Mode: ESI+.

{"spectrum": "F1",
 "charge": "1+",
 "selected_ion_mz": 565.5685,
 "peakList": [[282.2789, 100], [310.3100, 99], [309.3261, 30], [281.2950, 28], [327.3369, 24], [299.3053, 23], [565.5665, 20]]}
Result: [M+H]+ of C36H72N2O2; probably N-[2-(hexadecanoylamino)ethyl]octadecanamide, CCCCCCCCCCCCCCCCCC(=O)NCCNC(=O)CCCCCCCCCCCCCCC or a near isomer. Class: Fatty Acyls. Observed at 7.3 min.
Structure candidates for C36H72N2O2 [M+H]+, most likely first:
- N-[2-(hexadecanoylamino)ethyl]octadecanamide, CCCCCCCCCCCCCCCCCC(=O)NCCNC(=O)CCCCCCCCCCCCCCC (73%)
- something else (27%)
Peak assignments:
- 281.2950 = C18H37N2+
- 282.2789 = C18H36NO+
- 299.3053 = C18H39N2O+
- 309.3261 = C20H41N2+
- 310.3100 = C20H40NO+
- 327.3369 = C20H43N2O+
- 565.5665 = precursor

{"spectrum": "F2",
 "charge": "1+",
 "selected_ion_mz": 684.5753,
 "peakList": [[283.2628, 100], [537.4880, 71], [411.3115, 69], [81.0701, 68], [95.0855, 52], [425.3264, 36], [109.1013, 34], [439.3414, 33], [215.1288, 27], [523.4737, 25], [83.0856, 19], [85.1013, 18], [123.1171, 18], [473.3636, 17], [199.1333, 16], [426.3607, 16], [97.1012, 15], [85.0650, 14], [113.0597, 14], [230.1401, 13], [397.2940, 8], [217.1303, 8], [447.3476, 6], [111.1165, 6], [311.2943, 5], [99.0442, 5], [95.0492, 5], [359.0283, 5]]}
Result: Best ion formula, uncertain: C40H78NO7+. Observed at 7.6 min.
Peak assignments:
- 81.0701 = C6H9+
- 83.0856 = C6H11+
- 85.0650 = C5H9O+
- 85.1013 = C6H13+
- 95.0492 = C6H7O+
- 95.0855 = C7H11+
- 97.1012 = C7H13+
- 99.0442 = C5H7O2+
- 109.1013 = C8H13+
- 111.1165 = C8H15+
- 113.0597 = C6H9O2+
- 123.1171 = C9H15+
- 199.1333 = C11H19O3+
- 215.1288 = C11H19O4+
- 230.1401 = C11H20NO4+
- 283.2628 = C18H35O2+
- 311.2943 = C20H39O2+
- 397.2940 = C23H41O5+
- 411.3115 = C24H43O5+
- 425.3264 = C25H45O5+
- 439.3414 = C26H47O5+
- 523.4737 = C33H63O4+
- 537.4880 = C34H65O4+

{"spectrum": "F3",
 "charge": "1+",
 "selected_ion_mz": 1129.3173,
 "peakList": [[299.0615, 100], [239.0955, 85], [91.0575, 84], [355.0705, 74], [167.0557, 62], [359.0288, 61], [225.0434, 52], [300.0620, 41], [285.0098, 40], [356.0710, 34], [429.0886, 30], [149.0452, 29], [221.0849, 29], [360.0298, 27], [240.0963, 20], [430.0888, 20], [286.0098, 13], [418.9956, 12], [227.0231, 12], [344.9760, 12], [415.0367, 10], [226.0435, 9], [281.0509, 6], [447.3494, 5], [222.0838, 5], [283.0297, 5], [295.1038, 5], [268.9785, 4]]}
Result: Likely siloxane background ion. Observed at 7.6 min.

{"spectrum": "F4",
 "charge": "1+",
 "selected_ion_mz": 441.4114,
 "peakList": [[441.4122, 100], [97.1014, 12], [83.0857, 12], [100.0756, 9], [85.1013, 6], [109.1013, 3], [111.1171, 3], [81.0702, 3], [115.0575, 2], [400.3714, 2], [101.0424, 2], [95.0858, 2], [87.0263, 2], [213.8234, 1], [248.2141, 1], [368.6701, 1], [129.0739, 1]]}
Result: Best ion formula, uncertain: C28H57OS+. Observed at 7.3 min.
Peak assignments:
- 81.0702 = C6H9+
- 83.0857 = C6H11+
- 85.1013 = C6H13+
- 87.0263 = C4H7S+
- 95.0858 = C7H11+
- 97.1014 = C7H13+
- 101.0424 = C5H9S+
- 109.1013 = C8H13+
- 111.1171 = C8H15+
- 115.0575 = C6H11S+
- 129.0739 = C7H13S+
- 441.4122 = precursor

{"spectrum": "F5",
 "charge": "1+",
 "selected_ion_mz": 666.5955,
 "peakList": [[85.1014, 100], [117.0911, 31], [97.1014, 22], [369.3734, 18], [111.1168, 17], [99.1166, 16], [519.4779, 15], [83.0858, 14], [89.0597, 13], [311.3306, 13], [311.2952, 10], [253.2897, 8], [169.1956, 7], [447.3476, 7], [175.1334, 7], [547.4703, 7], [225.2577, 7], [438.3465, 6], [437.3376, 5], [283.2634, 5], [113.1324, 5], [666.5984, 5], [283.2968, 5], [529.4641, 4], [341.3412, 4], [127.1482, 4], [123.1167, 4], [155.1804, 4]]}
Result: Fragments with one fitting formula: 169.1956 C12H25+, 111.1168 C8H15+, 99.1166 C7H15+, 97.1014 C7H13+, 89.0597 C4H9O2+, 85.1014 C6H13+, 83.0858 C6H11+. Candidate ion formulas, none certain: C41H81NO3P+, score 0.10. Observed at 7.5 min.

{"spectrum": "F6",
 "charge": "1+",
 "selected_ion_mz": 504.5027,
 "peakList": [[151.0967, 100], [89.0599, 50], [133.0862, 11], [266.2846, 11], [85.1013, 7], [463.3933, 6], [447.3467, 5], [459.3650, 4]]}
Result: C30H66NO4+; most likely C30H62O4 as [M+NH4]+. No structure assigned. Class: Organooxygen compounds. Observed at 7.3 min.
Structure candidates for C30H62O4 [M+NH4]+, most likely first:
- 2-[2-(2-tetracosoxyethoxy)ethoxy]ethanol, CCCCCCCCCCCCCCCCCCCCCCCCOCCOCCOCCO (45%)
- 1-[2-[2-(2-dodecoxyethoxy)ethoxy]ethoxy]dodecane, CCCCCCCCCCCCOCCOCCOCCOCCCCCCCCCCCC (17%)
- something else (38%)
Peak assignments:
- 85.1013 = C6H13+
- 151.0967 = C6H15O4+
- 266.2846 = C18H36N+

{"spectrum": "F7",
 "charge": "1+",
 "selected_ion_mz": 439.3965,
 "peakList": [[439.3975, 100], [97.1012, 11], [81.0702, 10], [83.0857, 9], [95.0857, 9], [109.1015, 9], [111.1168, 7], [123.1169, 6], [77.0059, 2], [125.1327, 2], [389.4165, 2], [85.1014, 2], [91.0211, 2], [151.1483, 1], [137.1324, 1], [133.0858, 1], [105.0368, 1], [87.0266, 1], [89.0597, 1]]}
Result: Fragments with one fitting formula: 151.1483 C11H19+, 137.1324 C10H17+, 125.1327 C9H17+, 123.1169 C9H15+, 111.1168 C8H15+, 109.1015 C8H13+, 97.1012 C7H13+, 95.0857 C7H11+, 89.0597 C4H9O2+, 85.1014 C6H13+, 83.0857 C6H11+, 81.0702 C6H9+. Candidate ion formulas, none certain: C28H55OS+, score 0.33. Observed at 7.6 min.

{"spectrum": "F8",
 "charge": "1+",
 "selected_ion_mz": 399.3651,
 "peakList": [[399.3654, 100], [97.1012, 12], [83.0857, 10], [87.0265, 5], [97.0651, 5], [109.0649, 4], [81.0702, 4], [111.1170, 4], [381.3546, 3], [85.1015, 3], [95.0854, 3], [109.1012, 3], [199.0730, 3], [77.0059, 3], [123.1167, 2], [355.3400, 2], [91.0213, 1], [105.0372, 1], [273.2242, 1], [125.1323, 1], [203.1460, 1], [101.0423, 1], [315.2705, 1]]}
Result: Best ion formula, uncertain: C25H51OS+. Observed at 7.2 min.
Peak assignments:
- 77.0059 = C2H5OS+
- 81.0702 = C6H9+
- 83.0857 = C6H11+
- 85.1015 = C6H13+
- 87.0265 = C4H7S+
- 91.0213 = C3H7OS+
- 95.0854 = C7H11+
- 97.0651 = C6H9O+
- 97.1012 = C7H13+
- 101.0423 = C5H9S+
- 105.0372 = C4H9OS+
- 109.1012 = C8H13+
- 111.1170 = C8H15+
- 123.1167 = C9H15+
- 125.1323 = C9H17+
- 203.1460 = C11H23OS+
- 273.2242 = C16H33OS+
- 315.2705 = C19H39OS+
- 355.3400 = C23H47S+
- 381.3546 = C25H49S+
- 399.3654 = precursor

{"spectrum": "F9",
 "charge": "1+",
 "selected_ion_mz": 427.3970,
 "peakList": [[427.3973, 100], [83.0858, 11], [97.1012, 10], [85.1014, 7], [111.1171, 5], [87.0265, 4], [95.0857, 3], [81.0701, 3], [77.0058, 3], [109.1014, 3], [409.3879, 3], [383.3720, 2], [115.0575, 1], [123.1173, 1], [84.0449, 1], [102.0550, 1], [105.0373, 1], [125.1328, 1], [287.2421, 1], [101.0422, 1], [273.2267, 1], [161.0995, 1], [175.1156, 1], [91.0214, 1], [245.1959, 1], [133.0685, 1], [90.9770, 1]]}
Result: Best ion formula, uncertain: C27H55OS+. Observed at 7.4 min.
Peak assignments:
- 77.0058 = C2H5OS+
- 81.0701 = C6H9+
- 83.0858 = C6H11+
- 85.1014 = C6H13+
- 87.0265 = C4H7S+
- 91.0214 = C3H7OS+
- 95.0857 = C7H11+
- 97.1012 = C7H13+
- 101.0422 = C5H9S+
- 105.0373 = C4H9OS+
- 109.1014 = C8H13+
- 111.1171 = C8H15+
- 115.0575 = C6H11S+
- 123.1173 = C9H15+
- 125.1328 = C9H17+
- 133.0685 = C6H13OS+
- 161.0995 = C8H17OS+
- 175.1156 = C9H19OS+
- 287.2421 = C17H35OS+
- 383.3720 = C25H51S+
- 409.3879 = C27H53S+
- 427.3973 = precursor

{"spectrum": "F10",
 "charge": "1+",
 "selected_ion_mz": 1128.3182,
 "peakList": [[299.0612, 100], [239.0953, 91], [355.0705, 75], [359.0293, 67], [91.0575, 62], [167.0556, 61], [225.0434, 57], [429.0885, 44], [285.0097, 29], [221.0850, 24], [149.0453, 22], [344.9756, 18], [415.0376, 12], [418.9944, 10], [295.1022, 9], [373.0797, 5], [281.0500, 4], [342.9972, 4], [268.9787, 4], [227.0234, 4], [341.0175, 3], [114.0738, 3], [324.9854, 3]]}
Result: Likely siloxane background ion. Observed at 7.5 min.

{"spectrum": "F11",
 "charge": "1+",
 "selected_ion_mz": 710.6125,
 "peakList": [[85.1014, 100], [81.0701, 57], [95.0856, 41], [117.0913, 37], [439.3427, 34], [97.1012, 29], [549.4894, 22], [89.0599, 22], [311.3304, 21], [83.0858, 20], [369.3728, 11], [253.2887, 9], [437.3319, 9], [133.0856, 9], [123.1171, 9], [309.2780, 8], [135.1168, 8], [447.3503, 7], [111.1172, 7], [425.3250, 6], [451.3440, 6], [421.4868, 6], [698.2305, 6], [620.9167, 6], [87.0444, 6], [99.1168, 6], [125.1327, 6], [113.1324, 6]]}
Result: Fragments with one fitting formula: 135.1168 C10H15+, 125.1327 C9H17+, 123.1171 C9H15+, 117.0913 C6H13O2+, 113.1324 C8H17+, 111.1172 C8H15+, 99.1168 C7H15+, 97.1012 C7H13+, 95.0856 C7H11+, 89.0599 C4H9O2+, 87.0444 C4H7O2+, 85.1014 C6H13+, 83.0858 C6H11+, 81.0701 C6H9+. Commonly read as 89.0599 (polyethylene glycol unit), though other structures fit. Candidate ion formulas, none certain: C46H80NO4+, score 0.11. Observed at 7.4 min.

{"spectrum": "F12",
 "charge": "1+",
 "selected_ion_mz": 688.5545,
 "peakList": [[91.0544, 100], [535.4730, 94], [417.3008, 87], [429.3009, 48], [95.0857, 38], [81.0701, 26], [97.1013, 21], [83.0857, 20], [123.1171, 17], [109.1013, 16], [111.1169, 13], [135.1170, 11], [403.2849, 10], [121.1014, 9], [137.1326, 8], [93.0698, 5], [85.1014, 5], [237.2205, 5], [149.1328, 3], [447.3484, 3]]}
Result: C42H74NO6+; most likely C42H70O6 as [M+NH4]+. No structure assigned. Observed at 7.6 min.
Peak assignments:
- 81.0701 = C6H9+
- 83.0857 = C6H11+
- 85.1014 = C6H13+
- 91.0544 = C7H7+
- 93.0698 = C7H9+
- 95.0857 = C7H11+
- 97.1013 = C7H13+
- 109.1013 = C8H13+
- 111.1169 = C8H15+
- 121.1014 = C9H13+
- 123.1171 = C9H15+
- 135.1170 = C10H15+
- 137.1326 = C10H17+
- 237.2205 = C16H29O+
- 403.2849 = C25H39O4+
- 417.3008 = C26H41O4+
- 429.3009 = C27H41O4+
- 535.4730 = C34H63O4+

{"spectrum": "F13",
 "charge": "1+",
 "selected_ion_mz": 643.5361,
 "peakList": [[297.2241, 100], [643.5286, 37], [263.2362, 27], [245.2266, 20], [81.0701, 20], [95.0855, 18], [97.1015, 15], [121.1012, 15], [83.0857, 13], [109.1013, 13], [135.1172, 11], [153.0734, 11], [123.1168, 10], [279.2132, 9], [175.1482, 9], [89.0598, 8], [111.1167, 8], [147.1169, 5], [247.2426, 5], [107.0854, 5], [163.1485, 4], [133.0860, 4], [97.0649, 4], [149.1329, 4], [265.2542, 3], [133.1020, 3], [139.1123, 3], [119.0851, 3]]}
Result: Fragments with one fitting formula: 147.1169 C11H15+, 135.1172 C10H15+, 123.1168 C9H15+, 121.1012 C9H13+, 111.1167 C8H15+, 109.1013 C8H13+, 97.1015 C7H13+, 95.0855 C7H11+, 89.0598 C4H9O2+, 83.0857 C6H11+, 81.0701 C6H9+. Observed at 7.2 min.

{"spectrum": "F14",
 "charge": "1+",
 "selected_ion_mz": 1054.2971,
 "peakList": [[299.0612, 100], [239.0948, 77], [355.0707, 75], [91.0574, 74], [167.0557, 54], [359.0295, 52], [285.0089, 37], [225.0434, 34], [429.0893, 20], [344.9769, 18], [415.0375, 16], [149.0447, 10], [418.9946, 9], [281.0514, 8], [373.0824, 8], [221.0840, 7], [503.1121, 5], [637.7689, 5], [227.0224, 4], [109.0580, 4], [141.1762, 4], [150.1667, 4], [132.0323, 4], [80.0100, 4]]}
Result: Likely siloxane background ion. Observed at 7.3 min.

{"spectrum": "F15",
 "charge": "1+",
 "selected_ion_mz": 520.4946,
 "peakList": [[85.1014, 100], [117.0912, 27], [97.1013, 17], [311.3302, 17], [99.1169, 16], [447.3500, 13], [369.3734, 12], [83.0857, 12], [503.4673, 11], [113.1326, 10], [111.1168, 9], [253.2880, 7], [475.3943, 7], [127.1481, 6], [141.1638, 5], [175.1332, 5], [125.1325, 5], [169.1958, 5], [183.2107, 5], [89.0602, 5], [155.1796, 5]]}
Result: Losses from the precursor: NH3 to 503.4673. Fragments with one fitting formula: 169.1958 C12H25+, 141.1638 C10H21+, 127.1481 C9H19+, 125.1325 C9H17+, 117.0912 C6H13O2+, 113.1326 C8H17+, 111.1168 C8H15+, 99.1169 C7H15+, 97.1013 C7H13+, 85.1014 C6H13+, 83.0857 C6H11+. Observed at 7.3 min.

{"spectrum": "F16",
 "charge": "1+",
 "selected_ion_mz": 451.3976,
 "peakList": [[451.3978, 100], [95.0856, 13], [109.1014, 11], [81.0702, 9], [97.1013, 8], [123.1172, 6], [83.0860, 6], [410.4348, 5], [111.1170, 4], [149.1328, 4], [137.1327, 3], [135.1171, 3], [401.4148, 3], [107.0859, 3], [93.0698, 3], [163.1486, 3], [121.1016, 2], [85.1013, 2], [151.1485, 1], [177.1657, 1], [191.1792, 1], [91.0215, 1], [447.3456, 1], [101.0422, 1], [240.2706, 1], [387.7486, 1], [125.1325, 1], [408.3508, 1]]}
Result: Fragments with one fitting formula: 163.1486 C12H19+, 151.1485 C11H19+, 149.1328 C11H17+, 137.1327 C10H17+, 135.1171 C10H15+, 125.1325 C9H17+, 123.1172 C9H15+, 121.1016 C9H13+, 111.1170 C8H15+, 109.1014 C8H13+, 107.0859 C8H11+, 97.1013 C7H13+, 95.0856 C7H11+, 93.0698 C7H9+, 85.1013 C6H13+, 83.0860 C6H11+, 81.0702 C6H9+. Candidate ion formulas, none certain: C29H55OS+, score 0.38. Observed at 7.4 min.

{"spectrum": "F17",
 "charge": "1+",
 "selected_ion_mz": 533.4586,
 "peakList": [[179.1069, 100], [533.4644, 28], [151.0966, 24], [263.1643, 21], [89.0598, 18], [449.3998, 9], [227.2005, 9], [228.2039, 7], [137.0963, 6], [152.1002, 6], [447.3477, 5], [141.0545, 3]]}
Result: Best ion formula, uncertain: C34H61O4+. Observed at 7.5 min.
Peak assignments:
- 137.0963 = C9H13O+
- 151.0966 = C6H15O4+
- 179.1069 = C11H15O2+
- 227.2005 = C14H27O2+
- 263.1643 = C16H23O3+
- 447.3477 = C28H47O4+
- 449.3998 = C29H53O3+

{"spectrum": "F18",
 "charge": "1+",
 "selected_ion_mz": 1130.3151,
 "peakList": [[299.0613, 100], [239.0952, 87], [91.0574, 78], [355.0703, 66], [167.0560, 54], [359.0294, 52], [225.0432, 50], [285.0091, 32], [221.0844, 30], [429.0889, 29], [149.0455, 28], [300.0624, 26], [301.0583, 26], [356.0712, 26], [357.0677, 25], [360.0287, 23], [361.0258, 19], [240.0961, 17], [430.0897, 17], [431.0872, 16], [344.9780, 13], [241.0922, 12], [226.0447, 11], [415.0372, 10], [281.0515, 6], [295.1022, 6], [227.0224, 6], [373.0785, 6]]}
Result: Likely siloxane background ion. Observed at 7.4 min.

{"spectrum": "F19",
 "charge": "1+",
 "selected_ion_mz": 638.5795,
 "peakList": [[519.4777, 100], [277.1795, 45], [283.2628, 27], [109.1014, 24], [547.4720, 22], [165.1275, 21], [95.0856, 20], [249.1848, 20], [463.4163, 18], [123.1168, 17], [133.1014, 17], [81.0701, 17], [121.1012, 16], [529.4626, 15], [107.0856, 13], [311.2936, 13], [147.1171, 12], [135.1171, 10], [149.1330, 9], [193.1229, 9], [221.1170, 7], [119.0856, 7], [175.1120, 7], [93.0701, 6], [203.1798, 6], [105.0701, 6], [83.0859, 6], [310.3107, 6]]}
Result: Fragments with one fitting formula: 149.1330 C11H17+, 147.1171 C11H15+, 135.1171 C10H15+, 133.1014 C10H13+, 123.1168 C9H15+, 121.1012 C9H13+, 119.0856 C9H11+, 109.1014 C8H13+, 107.0856 C8H11+, 105.0701 C8H9+, 95.0856 C7H11+, 93.0701 C7H9+, 83.0859 C6H11+, 81.0701 C6H9+. Observed at 7.4 min.

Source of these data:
Sample origin: Amycolatopsis
MS platform: Q-Exactive
Study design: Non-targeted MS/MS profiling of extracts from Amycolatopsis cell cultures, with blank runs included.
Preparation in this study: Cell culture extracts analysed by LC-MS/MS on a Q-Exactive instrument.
Material: cell culture extract
Method: Q-Exactive LC-MS/MS
Dataset: Amycolatopsis Extracts
Tags: Amycolatopsis, LC-MS/MS, extracts
